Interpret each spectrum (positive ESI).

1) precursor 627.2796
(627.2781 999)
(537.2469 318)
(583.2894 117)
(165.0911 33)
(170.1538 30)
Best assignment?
Tentative composition C35H39N4O7+. A better scan would help confirm this. Retention 985 s.
Annotated peaks: 165.0911 = C10H13O2+ | 170.1538 = C10H20NO+ | 537.2469 = C29H35N3O7+• | 583.2894 = C34H39N4O5+ (CO2 lost) | 627.2781 = C35H39N4O7+ precursor
Chance of each structure for C35H38N4O7 [M+H]+: CCC1c2cc3[nH]c4c(c3C)C(=O)C(O)(C(=O)OC)c4c3nc(cc4[nH]c(cc(n2)C1C)c(C(C)=O)c4C)C(C)C3CCC(=O)O, p=26% | none of these, p=74%

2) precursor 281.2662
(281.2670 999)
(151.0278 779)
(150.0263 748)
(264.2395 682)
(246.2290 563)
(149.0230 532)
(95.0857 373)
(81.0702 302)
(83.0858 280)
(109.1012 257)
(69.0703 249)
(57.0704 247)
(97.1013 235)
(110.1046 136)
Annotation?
Composition C18H34NO+; not identified further. The selected precursor is its M+1 isotope peak. Retention 974 s.

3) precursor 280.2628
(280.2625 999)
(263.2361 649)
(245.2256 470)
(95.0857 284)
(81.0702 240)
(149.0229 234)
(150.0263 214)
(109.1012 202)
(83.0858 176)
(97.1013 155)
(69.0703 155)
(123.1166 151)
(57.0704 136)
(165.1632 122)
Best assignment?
Tentatively the lipid FA 18:1;O amide (C18H35NO2, [M+H-H2O]+). Retention 982 s.
Annotated peaks: 57.0704 = C4H9+ | 69.0703 = C5H9+ | 81.0702 = C6H9+ | 83.0858 = C6H11+ | 95.0857 = C7H11+ | 97.1013 = C7H13+ | 109.1012 = C8H13+ | 123.1166 = C9H15+ | 165.1632 = C12H21+ | 245.2256 = C18H29+ (H2O + NH3 lost) | 263.2361 = C18H31O+ (NH3 lost) | 280.2625 = C18H34NO+ precursor

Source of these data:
Sample origin: Solanum cladotrichum
Acquired on: Q Exactive Plus
Preparation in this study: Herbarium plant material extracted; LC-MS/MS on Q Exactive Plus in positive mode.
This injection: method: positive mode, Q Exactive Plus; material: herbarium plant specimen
Data set: RFA Herbarium Solanum samples 2018
